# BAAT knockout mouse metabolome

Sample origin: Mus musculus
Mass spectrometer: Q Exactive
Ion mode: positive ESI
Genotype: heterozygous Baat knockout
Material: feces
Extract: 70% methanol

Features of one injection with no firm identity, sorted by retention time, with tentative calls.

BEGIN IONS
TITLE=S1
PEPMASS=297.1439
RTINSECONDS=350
55.0544 17 C4H7+
67.0542 38 C5H7+
69.0699 14 C5H9+
79.0540 15 C6H7+
81.0699 38 C6H9+
84.0808 51 C5H10N+
93.0698 15 C7H9+
95.0855 33 C7H11+
97.1013 14 C7H13+
107.0853 12 C8H11+
109.1011 10 C8H13+
113.0958 15 C7H13O+
121.1011 9 C9H13+
126.0550 31 C6H8NO2+
130.0860 14 C6H12NO2+
261.2207 15
279.2319 58
297.1445 100 C14H21N2O5+ precursor
END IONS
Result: Ion formula probably C14H21N2O5+.
Structure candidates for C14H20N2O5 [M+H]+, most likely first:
  CC(=O)NC(CCCCn1ccc(=O)c(O)c1C)C(=O)O (in silico) 0.09
  CC(=O)NC(CCCCn1cc(O)c(=O)cc1C)C(=O)O (in silico) 0.04
  none of these 0.87

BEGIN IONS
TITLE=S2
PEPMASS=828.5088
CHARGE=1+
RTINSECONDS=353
69.0334 14 C4H5O+
85.0283 100 C4H5O2+
97.0282 46 C5H5O2+
115.0392 15 C5H7O3+
127.0389 29 C6H7O3+
145.0492 16 C6H9O4+
157.0492 13 C7H9O4+
175.0599 69 C7H11O5+
205.0703 18 C8H13O6+
439.3549 7 C30H47O2+
607.1152 6
656.1785 6
END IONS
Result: C43H74NO14+; most likely C43H70O14 as [M+NH4]+. No structure assigned.

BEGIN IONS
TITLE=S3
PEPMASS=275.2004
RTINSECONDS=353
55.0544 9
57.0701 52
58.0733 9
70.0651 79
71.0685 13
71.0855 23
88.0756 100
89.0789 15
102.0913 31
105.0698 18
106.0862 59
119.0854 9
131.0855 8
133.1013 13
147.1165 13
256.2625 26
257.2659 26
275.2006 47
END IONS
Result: Small ions: 147.1165 C11H15+, 133.1013 C10H13+, 131.0855 C10H11+, 119.0854 C9H11+, 105.0698 C8H9+, 71.0855 C5H11+, 70.0651 C4H8N+, 57.0701 C4H9+, 55.0544 C4H7+.

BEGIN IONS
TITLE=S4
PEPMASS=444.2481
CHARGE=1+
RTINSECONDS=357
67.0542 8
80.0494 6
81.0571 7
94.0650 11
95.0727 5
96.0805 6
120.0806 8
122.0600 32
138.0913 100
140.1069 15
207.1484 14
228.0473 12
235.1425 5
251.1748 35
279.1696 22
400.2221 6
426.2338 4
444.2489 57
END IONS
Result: Tentative formulas, best first: C24H34N3O5+, score 0.67. The first would be C24H33N3O5 as [M+H]+. Assuming C24H34N3O5+: peaks explained: 400.2221 C22H30N3O4+, 279.1696 C15H23N2O3+, 251.1748 C14H23N2O2+, 207.1484 C12H19N2O+, 140.1069 C8H14NO+, 138.0913 C8H12NO+, 122.0600 C7H8NO+, 120.0806 C8H10N+, 96.0805 C6H10N+, 94.0650 C6H8N+, 80.0494 C5H6N+, 67.0542 C5H7+.

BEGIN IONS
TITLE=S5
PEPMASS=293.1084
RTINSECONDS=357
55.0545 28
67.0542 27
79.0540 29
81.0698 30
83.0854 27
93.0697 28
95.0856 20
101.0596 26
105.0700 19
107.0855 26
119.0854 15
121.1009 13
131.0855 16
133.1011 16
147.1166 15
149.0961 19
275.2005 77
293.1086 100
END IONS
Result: Small ions: 93.0697 C7H9+, 83.0854 C6H11+, 81.0698 C6H9+, 79.0540 C6H7+, 67.0542 C5H7+, 55.0545 C4H7+.

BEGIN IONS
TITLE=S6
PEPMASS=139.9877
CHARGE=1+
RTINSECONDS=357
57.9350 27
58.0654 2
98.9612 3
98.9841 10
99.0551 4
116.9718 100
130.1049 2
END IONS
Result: Likely inorganic or metal-containing ion. This scan alone may not settle the call.

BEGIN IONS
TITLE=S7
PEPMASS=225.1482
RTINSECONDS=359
57.0700 4 C4H9+
58.0652 4
61.0398 3
69.0699 3 C5H9+
79.0541 6 C6H7+
81.0698 3 C6H9+
83.0855 3 C6H11+
93.0698 15 C7H9+
94.0732 7
95.0491 3 C6H7O+
100.1118 4
109.0648 3 C7H9O+
121.0647 5 C8H9O+
122.0676 3
165.0547 5
166.0581 5
210.1247 4 C12H18O3+•
225.1487 100 C13H21O3+ precursor
END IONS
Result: C13H21O3+; most likely C13H20O3 as [M+H]+. No structure assigned.

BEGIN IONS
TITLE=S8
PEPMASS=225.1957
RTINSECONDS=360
55.0545 16 C4H7+
57.0701 29 C4H9+
61.0398 17
79.0541 18 C6H7+
80.0575 12
81.0698 20 C6H9+
83.0855 17 C6H11+
93.0699 36 C7H9+
94.0732 42
100.1120 38 C6H14N+
109.0646 12 C7H9O+
121.0648 13 C8H9O+
122.0683 14
143.1180 14 C7H15N2O+ (loss of C6H10)
165.0550 13
166.0577 29
210.1246 19
225.1952 100 C13H25N2O+ precursor
END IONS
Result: Composition C13H25N2O+; not identified further. Class: Organic carbonic acids and derivatives.

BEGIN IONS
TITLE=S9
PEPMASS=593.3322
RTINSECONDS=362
96.0806 3
120.0807 4 C8H10N+
121.0886 3
124.0756 23 C7H10NO+
136.0756 5 C8H10NO+
138.0912 7 C8H12NO+
164.0704 6 C9H10NO2+
180.1017 100 C10H14NO2+
285.1588 2
303.1699 52 C17H23N2O3+
343.1645 7 C19H23N2O4+
344.1716 7
468.2481 7 C26H34N3O5+
593.3318 3 C33H45N4O6+ precursor
END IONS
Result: Likely Urobilinogen, CCC1=C(C)C(Cc2[nH]c(Cc3[nH]c(CC4NC(=O)C(C)=C4CC)c(C)c3CCC(=O)O)c(CCC(=O)O)c2C)NC1=O (C33H44N4O6, [M+H]+).
Structure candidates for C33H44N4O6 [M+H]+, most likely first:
  Urobilinogen, CCC1=C(C)C(Cc2[nH]c(Cc3[nH]c(CC4NC(=O)C(C)=C4CC)c(C)c3CCC(=O)O)c(CCC(=O)O)c2C)NC1=O 0.71
  CCC1=C(C)C(Cc2[nH]c(Cc3[nH]c(CC4NC(=O)C(CC)=C4C)c(C)c3CCC(=O)O)c(CCC(=O)O)c2C)NC1=O 0.06
  none of these 0.23

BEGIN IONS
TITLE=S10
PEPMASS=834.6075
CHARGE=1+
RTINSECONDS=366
81.0696 7 C6H9+
105.0698 8 C8H9+
107.0854 9 C8H11+
119.0853 8 C9H11+
121.1012 5 C9H13+
133.1008 6 C10H13+
145.1010 7 C11H13+
147.1163 6 C11H15+
159.1169 7 C12H15+
173.1326 5 C13H17+
185.1324 6 C14H17+
199.1476 8 C15H19+
213.1634 9 C16H21+
337.2524 7 C24H33O+
355.2624 100 C24H35O2+
373.2729 65 C24H37O3+
391.2826 9 C24H39O4+
426.3213 22 C24H44NO5+
END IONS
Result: Tentatively cholic acid, CC(CCC(=O)O)C1CCC2C3C(O)CC4CC(O)CCC4(C)C3CC(O)C12C (C24H40O5, [2M+NH4]+). Class: Steroids and steroid derivatives. This ion alone may not settle the call.

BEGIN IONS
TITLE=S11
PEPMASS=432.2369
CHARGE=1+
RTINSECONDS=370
69.0334 8 C4H5O+
83.0489 3
85.0283 2
93.0698 10 C7H9+
105.0698 100 C8H9+
111.0437 3
119.0490 2
121.0647 25 C8H9O+
129.0544 3
147.0648 3
267.1221 4 C14H19O5+
387.1791 7 C22H27O6+ (loss of C2H7N)
END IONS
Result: Ion formula probably C24H34NO6+.

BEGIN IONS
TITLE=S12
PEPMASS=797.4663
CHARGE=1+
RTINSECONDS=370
81.0698 32 C6H9+
85.0283 45 C4H5O2+
93.0697 22 C7H9+
95.0127 24 C5H3O2+
95.0854 68 C7H11+
107.0853 37 C8H11+
109.1012 46 C8H13+
119.0856 29 C9H11+
121.1008 27 C9H13+
133.1011 28 C10H13+
135.1165 25 C10H15+
141.0181 93 C6H5O4+
163.0596 29 C6H11O5+
163.1480 25 C12H19+
203.1788 27 C15H23+
217.1951 25 C16H25+
423.3617 100 C30H47O+
441.3713 77 C30H49O2+
END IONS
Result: Tentatively Soyasaponin III, CC1(C)CC(O)C2(C)CCC3(C)C(=CCC4C5(C)CCC(OC6OC(C(=O)O)C(O)C(O)C6OC6OC(CO)C(O)C(O)C6O)C(C)(CO)C5CCC43C)C2C1 or a related isomer (C42H68O14, [M+H]+).
Structure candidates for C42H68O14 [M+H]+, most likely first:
  Soyasaponin III, CC1(C)CC(O)C2(C)CCC3(C)C(=CCC4C5(C)CCC(OC6OC(C(=O)O)C(O)C(O)C6OC6OC(CO)C(O)C(O)C6O)C(C)(CO)C5CCC43C)C2C1 0.29
  none of these 0.71

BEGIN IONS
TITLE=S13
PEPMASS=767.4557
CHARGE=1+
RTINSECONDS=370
81.0697 29 C6H9+
95.0855 83 C7H11+
105.0696 25 C8H9+
107.0854 48 C8H11+
109.1010 57 C8H13+
119.0855 42 C9H11+
121.1010 38 C9H13+
133.1011 31 C10H13+
135.1171 29 C10H15+
141.0180 88 C6H5O4+
145.1007 25 C11H13+
161.1325 23 C12H17+
175.1472 26 C13H19+
189.1636 22 C14H21+
201.1642 26 C15H21+
203.1797 34 C15H23+
423.3610 100 C30H47O+
441.3721 94 C30H49O2+
END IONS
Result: [M+H]+ of C41H66O13; probably Soyasaponin IV, CC1(C)CC(O)C2(C)CCC3(C)C(=CCC4C5(C)CCC(OC6OC(C(=O)O)C(O)C(O)C6OC6OCC(O)C(O)C6O)C(C)(CO)C5CCC43C)C2C1 or a near isomer.
Structure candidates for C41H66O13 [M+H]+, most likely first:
  Soyasaponin IV, CC1(C)CC(O)C2(C)CCC3(C)C(=CCC4C5(C)CCC(OC6OC(C(=O)O)C(O)C(O)C6OC6OCC(O)C(O)C6O)C(C)(CO)C5CCC43C)C2C1 0.18
  none of these 0.82

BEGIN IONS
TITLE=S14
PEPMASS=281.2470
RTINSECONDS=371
55.0545 33 C4H7+
57.0700 14 C4H9+
67.0542 24 C5H7+
69.0699 40 C5H9+
81.0698 44 C6H9+
83.0853 31 C6H11+
93.0699 17 C7H9+
95.0853 36 C7H11+
97.0283 12 C5H5O2+
97.1012 29 C7H13+
109.1012 19 C8H13+
111.1168 14 C8H15+
119.0490 100
121.1013 12 C9H13+
135.1167 9 C10H15+
245.2263 15 C18H29+ (loss of 2 H2O)
263.2363 15 C18H31O+ (loss of H2O)
281.2466 16 C18H33O2+ precursor
END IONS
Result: Composition C18H33O2+; not identified further. Class: Fatty Acyls.

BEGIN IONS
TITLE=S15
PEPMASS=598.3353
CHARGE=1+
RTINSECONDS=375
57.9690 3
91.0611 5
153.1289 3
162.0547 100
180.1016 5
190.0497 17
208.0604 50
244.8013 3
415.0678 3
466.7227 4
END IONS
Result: Tentative formulas, best first: C34H48NO8+, score 0.11.

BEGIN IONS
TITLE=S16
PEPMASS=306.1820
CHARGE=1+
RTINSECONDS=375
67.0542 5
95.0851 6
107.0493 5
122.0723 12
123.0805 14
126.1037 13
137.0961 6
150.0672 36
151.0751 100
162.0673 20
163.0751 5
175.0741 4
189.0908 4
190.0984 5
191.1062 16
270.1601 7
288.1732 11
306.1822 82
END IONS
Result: Tentative formulas, best first: C16H24N3O3+, score 0.47. Small ions: 137.0961 C9H13O+, 123.0805 C8H11O+, 107.0493 C7H7O+, 95.0851 C7H11+.

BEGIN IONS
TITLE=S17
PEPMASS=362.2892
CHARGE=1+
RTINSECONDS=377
55.0544 43 C4H7+
67.0542 93 C5H7+
79.0541 24 C6H7+
81.0698 54 C6H9+
83.0853 25 C6H11+
93.0699 34 C7H9+
95.0853 25 C7H11+
97.1011 25 C7H13+
107.0855 25 C8H11+
109.1010 97 C8H13+
125.0960 31 C8H13O+
149.1323 19 C11H17+
173.1173 100 C9H17O3+
187.1328 78 C10H19O3+
195.1379 23 C12H19O2+
203.1270 28 C10H19O4+
277.2156 47 C18H29O2+ (loss of CH11NO3)
309.2419 21 C19H33O3+ (loss of 2 H2O + NH3)
END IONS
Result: C19H40NO5+; most likely C19H36O5 as [M+NH4]+. No structure assigned. Class: Fatty Acyls.

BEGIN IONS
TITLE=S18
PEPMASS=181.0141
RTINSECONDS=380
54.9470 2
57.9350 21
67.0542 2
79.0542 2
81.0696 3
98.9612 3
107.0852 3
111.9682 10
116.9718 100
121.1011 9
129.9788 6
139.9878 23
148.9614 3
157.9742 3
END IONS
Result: Likely inorganic or metal-containing ion.

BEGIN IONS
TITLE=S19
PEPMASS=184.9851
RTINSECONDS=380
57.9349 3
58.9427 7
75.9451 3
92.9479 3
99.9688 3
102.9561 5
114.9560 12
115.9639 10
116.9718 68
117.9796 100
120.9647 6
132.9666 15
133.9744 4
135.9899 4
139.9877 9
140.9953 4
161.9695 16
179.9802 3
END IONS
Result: Likely inorganic or metal-containing ion.

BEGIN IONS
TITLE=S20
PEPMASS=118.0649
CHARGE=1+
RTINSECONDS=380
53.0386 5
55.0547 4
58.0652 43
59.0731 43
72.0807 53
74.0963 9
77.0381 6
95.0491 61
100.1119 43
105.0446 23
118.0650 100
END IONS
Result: Composition C8H8N+; not identified further.

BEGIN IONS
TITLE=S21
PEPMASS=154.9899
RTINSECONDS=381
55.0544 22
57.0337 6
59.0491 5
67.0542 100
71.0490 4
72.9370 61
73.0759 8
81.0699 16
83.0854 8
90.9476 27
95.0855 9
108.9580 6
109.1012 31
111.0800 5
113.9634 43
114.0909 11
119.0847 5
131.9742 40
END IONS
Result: Likely iron adduct ion: FeC4H7N2O+.

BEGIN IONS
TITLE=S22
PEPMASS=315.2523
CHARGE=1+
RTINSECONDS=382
55.0544 27 C4H7+
67.0543 66 C5H7+
69.0698 39 C5H9+
79.0541 24 C6H7+
81.0698 96 C6H9+
83.0854 16 C6H11+
93.0698 31 C7H9+
95.0854 100 C7H11+
97.1010 16 C7H13+
107.0855 20 C8H11+
109.1011 45 C8H13+
121.1011 34 C9H13+
123.1167 21 C9H15+
135.1166 16 C10H15+
203.1268 14 C10H19O4+
261.2204 26 C18H29O+ (loss of 3 H2O)
279.2313 96 C18H31O2+ (loss of 2 H2O)
297.2427 23 C18H33O3+ (loss of H2O)
END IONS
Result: Tentatively the lipid FA 18:1;O2 (C18H34O4, [M+H]+).

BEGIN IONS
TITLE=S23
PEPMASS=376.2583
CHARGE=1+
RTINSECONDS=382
57.0700 38 C4H9+ from *C(C)(C)C
81.0330 1
125.0706 4 C6H9N2O+
126.0545 3 C6H8NO2+
191.1166 1
208.1445 2 C11H18N3O+
209.1280 10 C11H17N2O2+
210.1117 1
218.1289 3 C12H16N3O+
219.1120 1
275.1750 6 C16H23N2O2+ from *c1cc(NC(=O)C(C)(C)C)cc(NC(=O)C(C)(C)C)c1
292.2012 9 C16H26N3O2+ from *Nc1cc(NC(=O)C(C)(C)C)cc(NC(=O)C(C)(C)C)c1
293.1851 8 C16H25N2O3+ (loss of C5H9N)
302.1859 14 C17H24N3O2+ (loss of C4H10O)
358.2453 1
376.2584 100 C21H34N3O3+ precursor
END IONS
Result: Likely CC(C)(C)C(=O)Nc1cc(NC(=O)C(C)(C)C)cc(NC(=O)C(C)(C)C)c1 (C21H33N3O3, [M+H]+). Class: Benzene and substituted derivatives.
Structure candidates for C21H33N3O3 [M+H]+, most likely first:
  CC(C)(C)C(=O)Nc1cc(NC(=O)C(C)(C)C)cc(NC(=O)C(C)(C)C)c1 0.75
  none of these 0.25

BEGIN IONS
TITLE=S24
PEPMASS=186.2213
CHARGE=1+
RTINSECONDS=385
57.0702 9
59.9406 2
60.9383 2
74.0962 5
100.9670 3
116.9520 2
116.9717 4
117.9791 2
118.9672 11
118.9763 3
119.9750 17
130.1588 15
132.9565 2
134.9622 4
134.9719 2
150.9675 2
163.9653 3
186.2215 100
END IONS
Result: Composition C12H28N+; not identified further.

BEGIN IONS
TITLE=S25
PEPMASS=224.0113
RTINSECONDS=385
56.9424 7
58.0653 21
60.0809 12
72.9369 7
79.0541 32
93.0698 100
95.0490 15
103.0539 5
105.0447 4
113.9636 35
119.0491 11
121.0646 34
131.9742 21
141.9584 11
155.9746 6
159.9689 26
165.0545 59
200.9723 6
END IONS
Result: Small ions: 103.0539 C8H7+.
